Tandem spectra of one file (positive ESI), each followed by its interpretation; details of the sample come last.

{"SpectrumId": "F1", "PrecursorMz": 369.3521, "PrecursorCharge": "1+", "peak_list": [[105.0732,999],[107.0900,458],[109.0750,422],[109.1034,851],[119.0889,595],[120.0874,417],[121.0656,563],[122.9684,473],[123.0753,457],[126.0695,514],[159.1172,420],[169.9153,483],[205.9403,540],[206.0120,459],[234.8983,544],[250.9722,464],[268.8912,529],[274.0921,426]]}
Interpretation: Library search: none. No confident formula. Small ions: 159.1172 C12H15+. Elutes at 37.9 min.

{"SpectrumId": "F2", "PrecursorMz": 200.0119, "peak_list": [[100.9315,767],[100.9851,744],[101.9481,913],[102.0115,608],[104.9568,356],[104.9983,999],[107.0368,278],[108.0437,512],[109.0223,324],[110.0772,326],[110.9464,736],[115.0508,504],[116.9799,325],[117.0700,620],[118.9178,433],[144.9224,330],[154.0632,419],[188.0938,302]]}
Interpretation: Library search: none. No confident formula. Elutes at 38.2 min.

{"SpectrumId": "F3", "PrecursorMz": 546.3556, "peak_list": [[104.1068,835,"C5H14NO+"],[105.1102,52],[109.1018,22],[124.9994,176,"C2H6O4P+"],[146.9805,59],[166.0624,48,"C5H13NO3P+"],[184.0728,999,"C5H15NO4P+"],[184.1892,35],[185.0776,71],[341.3022,34],[487.2794,25]]}
Interpretation: Likely the lipid LPC 20:3 (C28H52NO7P, [M+H]+). Elutes at 36.8 min.

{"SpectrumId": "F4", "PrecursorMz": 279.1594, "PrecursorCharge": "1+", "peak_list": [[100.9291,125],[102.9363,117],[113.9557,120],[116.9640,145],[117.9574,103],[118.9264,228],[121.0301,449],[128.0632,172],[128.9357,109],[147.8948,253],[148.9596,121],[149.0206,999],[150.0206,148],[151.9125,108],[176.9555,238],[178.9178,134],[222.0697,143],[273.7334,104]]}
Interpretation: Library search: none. No confident formula. Elutes at 38.0 min.

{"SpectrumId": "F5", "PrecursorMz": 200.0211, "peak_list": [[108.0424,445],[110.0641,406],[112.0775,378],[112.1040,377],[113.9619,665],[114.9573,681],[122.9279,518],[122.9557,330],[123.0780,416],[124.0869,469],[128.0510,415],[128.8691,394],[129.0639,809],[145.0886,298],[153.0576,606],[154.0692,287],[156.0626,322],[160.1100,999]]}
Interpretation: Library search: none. No confident formula. Elutes at 39.2 min.

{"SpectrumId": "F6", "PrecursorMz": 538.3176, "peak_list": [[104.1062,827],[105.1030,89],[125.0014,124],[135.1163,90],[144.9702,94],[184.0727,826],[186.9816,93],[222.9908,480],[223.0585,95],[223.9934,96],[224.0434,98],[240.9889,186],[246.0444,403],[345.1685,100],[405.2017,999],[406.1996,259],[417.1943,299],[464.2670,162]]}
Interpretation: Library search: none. No confident formula. Small ions: 135.1163 C10H15+. Elutes at 37.9 min.

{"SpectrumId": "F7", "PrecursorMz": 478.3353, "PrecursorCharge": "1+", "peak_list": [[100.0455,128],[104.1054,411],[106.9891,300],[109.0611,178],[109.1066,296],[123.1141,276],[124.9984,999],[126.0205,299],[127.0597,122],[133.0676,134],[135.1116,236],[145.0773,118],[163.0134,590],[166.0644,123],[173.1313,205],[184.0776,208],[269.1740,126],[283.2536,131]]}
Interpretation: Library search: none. No confident formula. Elutes at 37.5 min.

{"SpectrumId": "F8", "PrecursorMz": 546.3556, "peak_list": [[104.1069,704,"C5H14NO+"],[105.1096,50],[124.9996,155,"C2H6O4P+"],[146.9809,37],[166.0625,44,"C5H13NO3P+"],[184.0731,999,"C5H15NO4P+"],[185.0758,71],[341.3037,26],[487.2803,26]]}
Interpretation: Likely the lipid LPC 20:3 (C28H52NO7P, [M+H]+). Elutes at 36.3 min.

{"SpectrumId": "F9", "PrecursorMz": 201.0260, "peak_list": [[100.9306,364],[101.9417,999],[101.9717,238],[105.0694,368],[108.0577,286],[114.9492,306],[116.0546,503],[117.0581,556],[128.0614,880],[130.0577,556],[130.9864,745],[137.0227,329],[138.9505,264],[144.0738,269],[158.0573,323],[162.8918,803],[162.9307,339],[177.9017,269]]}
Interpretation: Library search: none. No confident formula. Elutes at 39.5 min.

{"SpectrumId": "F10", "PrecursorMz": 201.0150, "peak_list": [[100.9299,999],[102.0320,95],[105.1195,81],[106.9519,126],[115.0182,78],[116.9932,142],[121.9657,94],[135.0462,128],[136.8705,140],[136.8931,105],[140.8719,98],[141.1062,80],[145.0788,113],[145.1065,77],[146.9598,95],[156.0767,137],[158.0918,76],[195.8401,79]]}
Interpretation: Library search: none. No confident formula. Elutes at 38.9 min.

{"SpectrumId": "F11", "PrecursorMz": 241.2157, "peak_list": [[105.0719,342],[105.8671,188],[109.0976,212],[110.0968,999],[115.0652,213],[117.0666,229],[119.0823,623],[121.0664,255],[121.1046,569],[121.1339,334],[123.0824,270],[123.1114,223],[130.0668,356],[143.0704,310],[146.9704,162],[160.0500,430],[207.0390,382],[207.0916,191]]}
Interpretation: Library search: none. No confident formula. Elutes at 37.4 min.

{"SpectrumId": "F12", "PrecursorMz": 568.3391, "PrecursorCharge": "1+", "peak_list": [[104.1071,999,"C5H14NO+"],[105.1105,47],[124.9989,97,"C2H6O4P+"],[146.9818,155],[166.0632,36],[184.0730,982,"C5H15NO4P+"],[184.1918,35],[185.0759,42],[509.2609,88],[510.2691,30]]}
Interpretation: C30H51NO7P+; most likely C30H50NO7P as [M+H]+. No structure assigned. Elutes at 36.4 min.

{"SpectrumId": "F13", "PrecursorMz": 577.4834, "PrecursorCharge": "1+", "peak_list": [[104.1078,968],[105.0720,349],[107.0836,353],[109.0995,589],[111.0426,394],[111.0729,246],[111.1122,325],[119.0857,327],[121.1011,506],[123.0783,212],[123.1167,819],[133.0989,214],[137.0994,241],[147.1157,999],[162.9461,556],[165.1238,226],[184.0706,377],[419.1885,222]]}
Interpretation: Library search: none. No confident formula. Small ions: 165.1238 C6H17N2O3+, 123.1167 C9H15+, 121.1011 C9H13+, 119.0857 C9H11+. Elutes at 36.7 min.

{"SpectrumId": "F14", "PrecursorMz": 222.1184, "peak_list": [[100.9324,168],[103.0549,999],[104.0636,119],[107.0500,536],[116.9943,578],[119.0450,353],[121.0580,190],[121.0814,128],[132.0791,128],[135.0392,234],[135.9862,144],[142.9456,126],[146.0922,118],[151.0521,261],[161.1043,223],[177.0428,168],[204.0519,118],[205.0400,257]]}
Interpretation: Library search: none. No confident formula. Small ions: 146.0922 C5H12N3O2+. Elutes at 39.0 min.

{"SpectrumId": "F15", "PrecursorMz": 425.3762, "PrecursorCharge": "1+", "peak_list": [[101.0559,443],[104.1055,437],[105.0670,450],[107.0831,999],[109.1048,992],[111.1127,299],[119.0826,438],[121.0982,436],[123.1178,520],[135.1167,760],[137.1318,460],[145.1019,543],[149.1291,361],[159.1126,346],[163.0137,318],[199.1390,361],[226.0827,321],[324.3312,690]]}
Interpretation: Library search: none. No confident formula. Small ions: 159.1126 C7H15N2O2+, 135.1167 C10H15+. Elutes at 37.5 min.

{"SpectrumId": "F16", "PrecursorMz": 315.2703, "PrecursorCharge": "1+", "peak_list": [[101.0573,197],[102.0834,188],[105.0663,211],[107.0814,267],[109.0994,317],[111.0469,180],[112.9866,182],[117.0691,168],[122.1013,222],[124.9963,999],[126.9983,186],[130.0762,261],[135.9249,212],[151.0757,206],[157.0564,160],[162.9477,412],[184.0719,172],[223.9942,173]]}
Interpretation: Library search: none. No confident formula. Small ions: 107.0814 C3H11N2O2+, 105.0663 C3H9N2O2+. Elutes at 36.7 min.

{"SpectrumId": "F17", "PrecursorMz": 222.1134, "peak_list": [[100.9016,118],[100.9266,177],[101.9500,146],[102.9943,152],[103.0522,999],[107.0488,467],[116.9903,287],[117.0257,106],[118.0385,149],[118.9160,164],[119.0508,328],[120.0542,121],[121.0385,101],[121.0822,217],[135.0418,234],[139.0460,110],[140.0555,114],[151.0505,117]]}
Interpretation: Best ion formula, uncertain: C12H16NO3+. This scan alone may not settle the call. Much of the strong signal is not assigned to this ion. Elutes at 38.6 min.

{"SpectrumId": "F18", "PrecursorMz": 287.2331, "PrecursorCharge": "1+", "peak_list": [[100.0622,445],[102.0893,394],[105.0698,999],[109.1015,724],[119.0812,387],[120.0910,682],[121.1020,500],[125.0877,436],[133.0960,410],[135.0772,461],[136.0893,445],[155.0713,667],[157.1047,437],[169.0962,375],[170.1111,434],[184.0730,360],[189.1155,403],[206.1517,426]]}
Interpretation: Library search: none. No confident formula. Small ions: 119.0812 C4H11N2O2+, 109.1015 C8H13+. Elutes at 36.3 min.

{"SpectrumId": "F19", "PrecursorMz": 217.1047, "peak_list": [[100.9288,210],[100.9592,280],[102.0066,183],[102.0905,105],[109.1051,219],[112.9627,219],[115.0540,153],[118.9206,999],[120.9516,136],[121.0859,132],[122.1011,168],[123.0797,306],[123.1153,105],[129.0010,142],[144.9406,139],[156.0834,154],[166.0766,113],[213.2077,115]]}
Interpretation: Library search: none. No confident formula. Small ions: 121.0859 C5H13O3+, 115.0540 C9H7+. Elutes at 39.1 min.

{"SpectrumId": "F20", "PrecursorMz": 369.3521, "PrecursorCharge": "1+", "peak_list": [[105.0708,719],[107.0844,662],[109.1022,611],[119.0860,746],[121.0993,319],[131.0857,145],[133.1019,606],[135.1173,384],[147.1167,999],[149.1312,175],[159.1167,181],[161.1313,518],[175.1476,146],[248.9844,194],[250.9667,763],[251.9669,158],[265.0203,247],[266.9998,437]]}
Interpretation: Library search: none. No confident formula. Small ions: 159.1167 C12H15+, 147.1167 C11H15+, 135.1173 C10H15+, 131.0857 C10H11+, 119.0860 C9H11+. Elutes at 36.8 min.

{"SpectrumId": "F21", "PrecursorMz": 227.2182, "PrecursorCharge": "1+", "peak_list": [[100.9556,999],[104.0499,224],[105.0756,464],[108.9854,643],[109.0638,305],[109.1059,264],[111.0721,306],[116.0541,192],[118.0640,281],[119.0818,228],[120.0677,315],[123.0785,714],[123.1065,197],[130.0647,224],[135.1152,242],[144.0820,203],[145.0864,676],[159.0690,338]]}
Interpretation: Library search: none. No confident formula. Elutes at 37.3 min.

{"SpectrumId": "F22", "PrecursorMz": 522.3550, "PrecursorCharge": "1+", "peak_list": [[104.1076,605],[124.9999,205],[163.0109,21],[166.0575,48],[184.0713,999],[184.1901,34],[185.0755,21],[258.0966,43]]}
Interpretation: The ion is C26H53NO7P+. This scan alone may not settle the call. Elutes at 38.3 min.

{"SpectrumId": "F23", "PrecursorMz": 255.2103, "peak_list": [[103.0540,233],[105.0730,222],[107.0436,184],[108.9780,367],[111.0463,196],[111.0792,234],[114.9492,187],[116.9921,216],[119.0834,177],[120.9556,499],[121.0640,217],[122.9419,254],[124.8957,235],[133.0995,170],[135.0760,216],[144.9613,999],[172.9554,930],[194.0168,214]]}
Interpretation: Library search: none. No confident formula. Small ions: 103.0540 C8H7+. Elutes at 38.1 min.

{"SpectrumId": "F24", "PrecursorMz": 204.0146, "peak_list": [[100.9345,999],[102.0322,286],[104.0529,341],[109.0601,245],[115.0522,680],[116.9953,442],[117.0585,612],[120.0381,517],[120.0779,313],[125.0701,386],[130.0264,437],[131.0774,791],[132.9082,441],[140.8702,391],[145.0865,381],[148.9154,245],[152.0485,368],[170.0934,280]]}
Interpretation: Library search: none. No confident formula. Elutes at 39.0 min.

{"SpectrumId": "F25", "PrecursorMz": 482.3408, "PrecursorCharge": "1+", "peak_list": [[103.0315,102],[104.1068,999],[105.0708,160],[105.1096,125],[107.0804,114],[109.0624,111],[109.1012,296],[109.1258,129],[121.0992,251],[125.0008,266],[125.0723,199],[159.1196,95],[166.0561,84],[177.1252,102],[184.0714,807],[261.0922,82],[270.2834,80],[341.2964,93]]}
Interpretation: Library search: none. No confident formula. Small ions: 109.1012 C8H13+, 104.1068 C5H14NO+. Commonly read as 104.1068 (choline), though other structures fit. Elutes at 37.6 min.

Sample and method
MS platform: 6530 QTOF/MS
Run type: blank
Data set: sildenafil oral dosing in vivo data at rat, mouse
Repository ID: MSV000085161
